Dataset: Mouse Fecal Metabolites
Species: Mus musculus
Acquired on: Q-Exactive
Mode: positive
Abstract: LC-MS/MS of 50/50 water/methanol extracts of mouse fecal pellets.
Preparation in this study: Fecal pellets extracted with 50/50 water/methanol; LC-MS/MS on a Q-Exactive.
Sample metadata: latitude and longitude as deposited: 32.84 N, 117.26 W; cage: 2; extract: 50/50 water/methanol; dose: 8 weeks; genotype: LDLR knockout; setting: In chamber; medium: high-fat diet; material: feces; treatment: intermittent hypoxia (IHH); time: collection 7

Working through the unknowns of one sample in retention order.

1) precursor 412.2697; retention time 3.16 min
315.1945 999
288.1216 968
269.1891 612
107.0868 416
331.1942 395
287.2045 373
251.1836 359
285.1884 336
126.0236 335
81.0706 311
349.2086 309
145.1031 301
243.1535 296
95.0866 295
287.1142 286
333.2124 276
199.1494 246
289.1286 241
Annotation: Ion formula probably C22H38NO6+. Another ion of the same compound would help confirm this. Much of the strong signal is not assigned to this ion.

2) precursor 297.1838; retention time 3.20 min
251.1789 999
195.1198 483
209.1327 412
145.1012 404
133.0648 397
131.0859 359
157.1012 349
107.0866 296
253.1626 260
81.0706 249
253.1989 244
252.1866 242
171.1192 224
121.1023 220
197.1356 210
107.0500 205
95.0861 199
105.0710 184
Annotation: Neutral losses: CH2O2 to 251.1789. Fragments with one fitting formula: 157.1012 C12H13+, 145.1012 C11H13+, 131.0859 C10H11+, 107.0500 C7H7O+, 95.0861 C7H11+, 81.0706 C6H9+. No formula scored well. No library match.

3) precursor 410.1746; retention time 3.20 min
243.1487 999 C15H19N2O+
285.1587 496 C17H21N2O2+
244.1521 181
410.1724 116 precursor
286.1625 99
231.1497 50 C14H19N2O+
Annotation: Ion formula probably C19H28N3O5S+.

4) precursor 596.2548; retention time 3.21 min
126.0219 999 C2H8NO3S+
462.2669 911 C22H40NO9+
337.2516 721 C24H33O+
319.2411 363 C24H31+
209.1323 337 C16H17+
227.1429 320 C16H19O+
463.2703 302
208.0637 292 C7H14NO4S+
199.1481 197 C15H19+
338.2549 196
213.1636 169 C16H21+
159.1166 152 C12H15+
227.1781 135 C17H23+
320.2444 101
480.2770 99
107.0854 94 C8H11+
185.1324 94 C14H17+
211.1481 91 C16H19+
Annotation: [M+H]+ of C26H45NO10S2; a weak lead is 3-Sulfocholyltaurine, CC(CCC(=O)NCCS(=O)(=O)O)C1CCC2C3C(O)CC4CC(OS(=O)(=O)O)CCC4(C)C3CC(O)C12C or something close to it.
Structure candidates for C26H45NO10S2 [M+H]+, most likely first: 40% 3-Sulfocholyltaurine, CC(CCC(=O)NCCS(=O)(=O)O)C1CCC2C3C(O)CC4CC(OS(=O)(=O)O)CCC4(C)C3CC(O)C12C; 13% CC(CCC(=O)NCCS(=O)(=O)O)C1CCC2C3C(OS(=O)(=O)O)CC4CC(O)CCC4(C)C3CC(O)C12C; 6% CC(CCC(=O)NCCS(=O)(=O)O)C1CCC2C3C(OS(=O)(=O)O)C(O)C4CC(O)CCC4(C)C3CCC12C; 41% none of these

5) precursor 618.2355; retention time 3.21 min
148.0040 999 C2H7NNaO3S+
395.2554 279
520.2706 229 C26H43NNaO6S+
502.2596 185
484.2488 158
521.2739 85
396.2589 83
503.2616 62
538.2798 56 C26H45NNaO7S+
485.2521 51
359.2339 40
Annotation: [M+Na]+ of C26H45NO10S2; a weak lead is 3-Sulfocholyltaurine, CC(CCC(=O)NCCS(=O)(=O)O)C1CCC2C3C(O)CC4CC(OS(=O)(=O)O)CCC4(C)C3CC(O)C12C or something close to it.
Structure candidates for C26H45NO10S2 [M+Na]+, most likely first: 14% 3-Sulfocholyltaurine, CC(CCC(=O)NCCS(=O)(=O)O)C1CCC2C3C(O)CC4CC(OS(=O)(=O)O)CCC4(C)C3CC(O)C12C; 9% CC(CCC(=O)NCCS(=O)(=O)O)C1CCC2C3C(OS(=O)(=O)O)CC4CC(O)CCC4(C)C3CC(O)C12C; 7% CC(CCC(=O)NCCS(=O)(=O)O)C1CCC2C3C(OS(=O)(=O)O)C(O)C4CC(O)CCC4(C)C3CCC12C; 70% none of these

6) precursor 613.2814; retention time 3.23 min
462.2670 999 C22H40NO9+
337.2517 512
126.0220 447 C2H8NO3S+
463.2702 328
480.2776 296 C22H42NO10+
319.2412 258
498.2882 181
209.1324 167
227.1429 163 C16H19O+
208.0637 154 C7H14NO4S+
338.2549 141
481.2805 100
213.1637 90 C16H21+
199.1482 89 C15H19+
159.1167 74 C12H15+
227.1783 74 C17H23+
320.2446 72
516.2988 66 C26H46NO7S+
Annotation: [M+NH4]+ of C26H45NO10S2; a weak lead is 3-Sulfocholyltaurine, CC(CCC(=O)NCCS(=O)(=O)O)C1CCC2C3C(O)CC4CC(OS(=O)(=O)O)CCC4(C)C3CC(O)C12C or something close to it. Class: Steroids and steroid derivatives.
Structure candidates for C26H45NO10S2 [M+NH4]+, most likely first: 28% 3-Sulfocholyltaurine, CC(CCC(=O)NCCS(=O)(=O)O)C1CCC2C3C(O)CC4CC(OS(=O)(=O)O)CCC4(C)C3CC(O)C12C; 14% CC(CCC(=O)NCCS(=O)(=O)O)C1CCC2C3C(OS(=O)(=O)O)CC4CC(O)CCC4(C)C3CC(O)C12C; 3% CC(CCC(=O)NCCS(=O)(=O)O)C1CCC2C3C(O)CC4CC(O)CCC4(C)C3CC(OS(=O)(=O)O)C12C (in silico); 55% none of these

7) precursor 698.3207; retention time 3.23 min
450.1694 999 C21H28N3O6S+
451.1737 380
301.1537 250
283.1435 232
180.1020 206 C10H14NO2+
698.3214 200 precursor
325.1537 165
573.2366 146 C28H37N4O7S+
225.1386 122
271.1436 120
408.1589 119 C19H26N3O5S+
284.1496 118
574.2425 100 C33H36NO8+
285.1580 81
303.1696 67 C17H23N2O3+
378.1470 63
452.1730 60
575.2513 57
Annotation: Ion C35H48N5O8S+, likely [M+H]+ of C35H47N5O8S; structure open.

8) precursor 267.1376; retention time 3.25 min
107.0492 999 C7H7O+
133.0650 300 C9H9O+
267.1375 238 precursor
147.0806 203 C10H11O+
159.0804 171 C11H11O+
108.0526 90
121.0649 87 C8H9O+
173.0964 64 C12H13O+
135.0805 44 C9H11O+
Annotation: Ion C18H19O2+, likely [M+H]+ of C18H18O2; structure open.
Structure candidates for C18H18O2 [M+H]+, most likely first: 8% 4b,5,6,10b,11,12-hexahydrochrysene-2,8-diol, Oc1ccc2c(c1)CCC1c3ccc(O)cc3CCC21; 5% Oc1ccc2c(c1)CCC1(C2)Cc2ccc(O)cc2C1; 4% Oc1ccc2c(c1)CC1(CC2)Cc2ccc(O)cc2C1; 83% none of these

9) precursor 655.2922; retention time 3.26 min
462.2673 999
337.2515 560
126.0220 432 C2H8NO3S+
480.2790 268
319.2426 230
463.2695 194
209.1325 176
227.1463 162 C13H23OS+
208.0641 161 C7H14NO4S+
498.2977 125
338.2610 113 C24H34O+•
227.1819 96 C14H27S+
213.1667 87 C13H25S+
481.2839 52
159.1182 52
199.1501 44
Annotation: Ion C28H51N2O11S2+, likely [M+NH4]+ of C28H47NO11S2; structure open.

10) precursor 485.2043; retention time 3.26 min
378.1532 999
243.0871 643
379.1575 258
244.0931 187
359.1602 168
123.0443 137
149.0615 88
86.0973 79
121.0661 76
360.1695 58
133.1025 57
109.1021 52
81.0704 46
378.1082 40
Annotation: Fragments with one fitting formula: 123.0443 C7H7O2+, 109.1021 C8H13+, 86.0973 C5H12N+. No formula scored well. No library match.

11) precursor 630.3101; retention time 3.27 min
462.2683 999
126.0220 539 C2H8NO3S+
534.2209 510 C24H40NO8S2+
337.2516 387
463.2803 288 C25H39N2O6+
480.2765 285 C21H42N3O7S+
498.2975 230 C25H44N3O5S+
86.0974 207 C5H12N+
209.1357 203 C13H21S+
319.2460 186
227.1460 170 C13H23OS+
338.2605 169
227.1820 81 C14H27S+
208.0662 80
499.2982 77
533.3328 76
516.3049 75
137.0610 71
Annotation: Ion formula probably C26H52N3O10S2+. Another ion of the same compound would help confirm this.

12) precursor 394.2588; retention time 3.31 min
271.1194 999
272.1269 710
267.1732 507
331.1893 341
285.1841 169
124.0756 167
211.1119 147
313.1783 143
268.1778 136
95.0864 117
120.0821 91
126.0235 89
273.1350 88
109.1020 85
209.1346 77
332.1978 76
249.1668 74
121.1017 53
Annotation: Ion C22H36NO5+, likely [M+NH4]+ of C22H32O5; structure open. Much of the strong signal is not assigned to this ion.

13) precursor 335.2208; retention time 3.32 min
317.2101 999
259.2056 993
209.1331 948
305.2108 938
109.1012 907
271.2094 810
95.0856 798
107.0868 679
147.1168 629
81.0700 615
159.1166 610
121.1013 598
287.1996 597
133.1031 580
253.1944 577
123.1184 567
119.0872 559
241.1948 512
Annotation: Neutral losses: H2O to 317.2101, CH2O to 305.2108. Formula candidates: C20H31O4+ 0.81. Assuming C20H31O4+: main product ions: 317.2101 C20H29O3+, 305.2108 C19H29O3+, 287.1996 C19H27O2+, 259.2056 C18H27O+, 253.1944 C19H25+, 241.1948 C18H25+, 159.1166 C12H15+, 147.1168 C11H15+, 121.1013 C9H13+, 109.1012 C8H13+, 95.0856 C7H11+, 81.0700 C6H9+. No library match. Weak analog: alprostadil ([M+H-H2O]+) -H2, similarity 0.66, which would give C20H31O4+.

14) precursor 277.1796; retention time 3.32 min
277.1797 999 precursor
123.0805 603 C8H11O+
231.1740 582 C16H23O+
121.1012 409 C9H13+
109.0649 311 C7H9O+
213.1669 264
81.0707 186 C6H9+
95.0864 178 C7H11+
149.0253 174
93.0700 171 C7H9+
139.1135 143
135.1188 135
232.1811 135 C16H24O+•
173.1350 135
107.0866 131
109.1024 127
233.1568 123
97.0658 104 C6H9O+
Annotation: Tentatively 13-Keto-8(14)-Podocarpen-18-oic acid, CC1(C(=O)O)CCCC2(C)C3CCC(=O)C=C3CCC12 (C17H24O3, [M+H]+).
Structure candidates for C17H24O3 [M+H]+, most likely first: 58% 13-Keto-8(14)-Podocarpen-18-oic acid, CC1(C(=O)O)CCCC2(C)C3CCC(=O)C=C3CCC12; 42% none of these

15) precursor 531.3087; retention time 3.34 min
126.0220 999 C2H8NO3S+
478.2622 753 C26H40NO5S+
462.2667 418
335.2363 350
353.2474 330
479.2651 258
337.2517 224
253.1946 184 C19H25+
208.0636 179 C7H14NO4S+
255.2103 170 C19H27+
480.2757 150
229.1586 140 C16H21O+
460.2516 135 C26H38NO4S+
243.1739 132 C17H23O+
496.2742 107 C26H42NO6S+
227.1430 104 C16H19O+
159.1168 103 C12H15+
319.2412 100
Annotation: Ion formula probably C26H47N2O7S+.
Structure candidates for C26H43NO7S [M+NH4]+, most likely first: 14% CC(CCC(=O)NCCS(=O)(=O)O)C1CCC2C3C(=O)C(O)C4CC(O)CCC4(C)C3CCC12C (in silico); 86% none of these

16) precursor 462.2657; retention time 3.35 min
126.0220 999 C2H8NO3S+
337.2518 699 C24H33O+
462.2669 613 precursor
209.1325 363 C16H17+
319.2412 356 C24H31+
227.1431 303 C16H19O+
208.0638 267 C7H14NO4S+
199.1482 218 C15H19+
213.1638 217 C16H21+
338.2552 186
159.1167 183 C12H15+
227.1784 158 C17H23+
185.1324 130 C14H17+
320.2445 114
145.1012 114 C11H13+
107.0854 112 C8H11+
157.1010 110 C12H13+
241.1947 108 C18H25+
Annotation: Ion formula probably C26H40NO4S+.

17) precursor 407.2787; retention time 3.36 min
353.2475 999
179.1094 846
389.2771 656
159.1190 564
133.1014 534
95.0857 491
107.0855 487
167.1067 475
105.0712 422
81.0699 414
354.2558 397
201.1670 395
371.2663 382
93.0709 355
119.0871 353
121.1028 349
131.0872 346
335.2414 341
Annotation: The ion is C24H39O5+. A better scan would help confirm this. Much of the strong signal is not assigned to this ion.

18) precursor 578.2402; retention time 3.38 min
462.2668 999 C22H40NO9+
126.0220 948 C2H8NO3S+
337.2522 638 C24H33O+
319.2416 341 C24H31+
463.2709 282
209.1325 261 C16H17+
227.1433 246 C16H19O+
208.0639 226 C7H14NO4S+
213.1636 208 C16H21+
338.2557 197
159.1189 193
211.1481 167 C16H19+
107.0865 134 C8H11+
145.1029 132
225.1669 131 C14H25S+
320.2505 127 C24H32+•
86.0973 125 C5H12N+
227.1823 121 C14H27S+
Annotation: [M+H-H2O]+ of C26H45NO10S2; a weak lead is 3-Sulfocholyltaurine, CC(CCC(=O)NCCS(=O)(=O)O)C1CCC2C3C(O)CC4CC(OS(=O)(=O)O)CCC4(C)C3CC(O)C12C or something close to it. Class: Steroids and steroid derivatives.
Structure candidates, most likely first: 20% 3-Sulfocholyltaurine, CC(CCC(=O)NCCS(=O)(=O)O)C1CCC2C3C(O)CC4CC(OS(=O)(=O)O)CCC4(C)C3CC(O)C12C as [M+H-H2O]+; 7% CC(CCC(=O)NCCS(=O)(=O)O)C1CCC2C3C(OS(=O)(=O)O)CC4CC(O)CCC4(C)C3CC(O)C12C as [M+H-H2O]+; 6% CC(CCC(=O)NCCS(=O)(=O)O)C1CCC2C3C(O)C=C4CC(OS(=O)(=O)O)CCC4(C)C3CCC12C as [M+H]+; 67% none of these

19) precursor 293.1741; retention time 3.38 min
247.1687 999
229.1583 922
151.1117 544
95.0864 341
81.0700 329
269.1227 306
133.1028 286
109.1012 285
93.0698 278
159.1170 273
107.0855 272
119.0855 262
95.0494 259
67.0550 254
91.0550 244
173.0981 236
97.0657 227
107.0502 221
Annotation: Neutral losses: CH2O2 to 247.1687, CH2O2 + H2O to 229.1583. Formula candidates: C17H25O4+ 0.82. The first would be C17H24O4 as [M+H]+. Assuming C17H25O4+: assigned ions: 247.1687 C16H23O2+, 229.1583 C16H21O+, 159.1170 C12H15+, 151.1117 C10H15O+, 119.0855 C9H11+, 109.1012 C8H13+, 107.0855 C8H11+, 97.0657 C6H9O+, 95.0864 C7H11+, 95.0494 C6H7O+, 93.0698 C7H9+, 91.0550 C7H7+, 81.0700 C6H9+, 67.0550 C5H7+. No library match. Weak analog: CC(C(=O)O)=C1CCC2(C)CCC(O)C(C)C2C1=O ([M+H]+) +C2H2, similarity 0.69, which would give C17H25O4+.

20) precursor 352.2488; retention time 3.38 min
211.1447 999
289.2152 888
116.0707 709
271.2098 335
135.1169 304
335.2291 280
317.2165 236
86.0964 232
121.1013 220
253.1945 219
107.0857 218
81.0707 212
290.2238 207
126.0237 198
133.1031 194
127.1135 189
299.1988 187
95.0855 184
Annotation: Ion formula probably C20H34NO4+.

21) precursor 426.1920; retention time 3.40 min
165.0909 999 C10H13O2+
301.1785 242 C19H25O3+
203.1100 189 C10H19O2S+
126.0220 139 C2H8NO3S+
283.1685 126 C19H23O2+
166.0944 123
177.0915 100 C11H13O2+
426.1938 98 precursor
149.0961 94 C10H13O+
189.0913 76 C12H13O2+
97.1022 70
205.1260 68 C10H21O2S+
208.0637 67 C7H14NO4S+
109.1011 63 C8H13+
273.1894 62 C15H29O2S+
81.0707 52 C6H9+
125.0977 51
121.1028 49
Annotation: Ion C21H32NO6S+, likely [M+H]+ of C21H31NO6S; structure open.

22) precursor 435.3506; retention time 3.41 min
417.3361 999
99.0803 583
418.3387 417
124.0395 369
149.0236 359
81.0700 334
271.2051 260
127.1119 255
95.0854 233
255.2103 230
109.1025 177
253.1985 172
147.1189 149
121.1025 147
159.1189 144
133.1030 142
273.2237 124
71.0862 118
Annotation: Fragments with one fitting formula: 95.0854 C7H11+, 81.0700 C6H9+, 71.0862 C5H11+. No formula scored well. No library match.

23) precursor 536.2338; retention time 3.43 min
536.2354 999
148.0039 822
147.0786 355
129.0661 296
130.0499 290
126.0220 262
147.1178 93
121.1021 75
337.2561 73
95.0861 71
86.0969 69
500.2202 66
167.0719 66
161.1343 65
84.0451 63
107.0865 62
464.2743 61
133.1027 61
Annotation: Fragments with one fitting formula: 147.1178 C11H15+, 130.0499 C5H8NO3+, 121.1021 C9H13+, 107.0865 C8H11+, 95.0861 C7H11+, 86.0969 C5H12N+, 84.0451 C4H6NO+. No formula scored well. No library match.

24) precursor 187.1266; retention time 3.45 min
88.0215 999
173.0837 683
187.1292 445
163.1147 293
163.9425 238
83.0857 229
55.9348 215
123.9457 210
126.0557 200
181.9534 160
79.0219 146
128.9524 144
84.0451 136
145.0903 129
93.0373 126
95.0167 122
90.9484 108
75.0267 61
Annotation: Ion formula probably C9H19N2S+. This spectrum alone may not be enough to confirm it. Much of the strong signal is not assigned to this ion.

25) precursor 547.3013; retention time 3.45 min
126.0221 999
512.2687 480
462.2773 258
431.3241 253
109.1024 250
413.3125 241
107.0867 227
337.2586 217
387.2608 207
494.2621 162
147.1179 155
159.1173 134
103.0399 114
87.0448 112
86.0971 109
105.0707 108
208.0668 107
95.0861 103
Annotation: Fragments with one fitting formula: 159.1173 C12H15+, 105.0707 C8H9+, 103.0399 C4H7O3+, 95.0861 C7H11+, 87.0448 C4H7O2+, 86.0971 C5H12N+. No formula scored well. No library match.
